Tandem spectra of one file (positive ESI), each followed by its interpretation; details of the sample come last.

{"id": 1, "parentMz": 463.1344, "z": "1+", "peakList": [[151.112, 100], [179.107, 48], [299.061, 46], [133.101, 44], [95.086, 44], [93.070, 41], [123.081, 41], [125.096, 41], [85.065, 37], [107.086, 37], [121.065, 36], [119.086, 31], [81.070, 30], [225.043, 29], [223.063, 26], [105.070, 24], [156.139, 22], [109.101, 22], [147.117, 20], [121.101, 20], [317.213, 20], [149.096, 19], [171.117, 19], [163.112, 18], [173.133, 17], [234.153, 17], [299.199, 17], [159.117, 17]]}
Small ions: 173.133 C13H17+, 171.117 C13H15+, 163.112 C11H15O+, 159.117 C12H15+, 156.139 C9H18NO+, 151.112 C10H15O+, 147.117 C11H15+, 125.096 C8H13O+, 121.065 C8H9O+, 119.086 C9H11+, 109.101 C8H13+, 107.086 C8H11+, 105.070 C8H9+, 95.086 C7H11+, 93.070 C7H9+, 85.065 C5H9O+, 81.070 C6H9+. Formula: undetermined. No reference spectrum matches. Retention 666 s.

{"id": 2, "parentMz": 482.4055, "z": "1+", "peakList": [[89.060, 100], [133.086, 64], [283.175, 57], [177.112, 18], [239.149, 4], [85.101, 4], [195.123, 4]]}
Likely formula C25H52O7 ([M+NH4]+, ion C25H56NO7+). (p = 0.89). Retention 667 s.
Assigned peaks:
283.175 C12H27O7+
239.149 C10H23O6+
195.123 C8H19O5+
85.101 C6H13+
Ranked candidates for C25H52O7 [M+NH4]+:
CCCCCCCCCCCCCOCCOCCOCCOCCOCCOCCO 0.27
CCCCCCCCCCCC(C)OCCOCCOCCOCCOCCOCCO (in silico) 0.08
none of these 0.65

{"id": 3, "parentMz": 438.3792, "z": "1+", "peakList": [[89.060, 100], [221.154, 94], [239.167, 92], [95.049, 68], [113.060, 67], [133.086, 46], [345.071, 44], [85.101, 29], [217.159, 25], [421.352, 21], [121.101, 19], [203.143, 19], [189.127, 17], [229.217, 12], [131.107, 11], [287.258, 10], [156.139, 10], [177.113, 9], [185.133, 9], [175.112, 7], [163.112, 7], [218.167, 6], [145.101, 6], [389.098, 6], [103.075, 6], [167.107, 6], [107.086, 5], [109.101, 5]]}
Tentatively 2-[2-[2-[2-(2-tridecoxyethoxy)ethoxy]ethoxy]ethoxy]ethanol, CCCCCCCCCCCCCOCCOCCOCCOCCOCCO or a related isomer (C23H48O6, [M+NH4]+). (p = 0.50). Retention 665 s.
Assigned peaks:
421.352 C23H49O6+
229.217 C14H29O2+
221.154 C14H21O2+
217.159 C15H21O+
203.143 C14H19O+
189.127 C13H17O+
185.133 C14H17+
175.112 C12H15O+
167.107 C10H15O2+
163.112 C11H15O+
156.139 C9H18NO+
145.101 C11H13+
131.107 C7H15O2+
113.060 C6H9O2+
109.101 C8H13+
107.086 C8H11+
103.075 C5H11O2+
95.049 C6H7O+
85.101 C6H13+
Ranked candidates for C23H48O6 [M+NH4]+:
2-[2-[2-[2-(2-tridecoxyethoxy)ethoxy]ethoxy]ethoxy]ethanol, CCCCCCCCCCCCCOCCOCCOCCOCCOCCO 0.14
none of these 0.86

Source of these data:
Source given for the study: environmental samples
Mass spectrometer: Q Exactive
Study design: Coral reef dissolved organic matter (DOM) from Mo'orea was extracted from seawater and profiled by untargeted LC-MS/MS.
Setting: coral reef, Mo'orea
Method: Q Exactive LC-MS/MS, PPL extract
Material: seawater DOM (PPL extract)
Dataset: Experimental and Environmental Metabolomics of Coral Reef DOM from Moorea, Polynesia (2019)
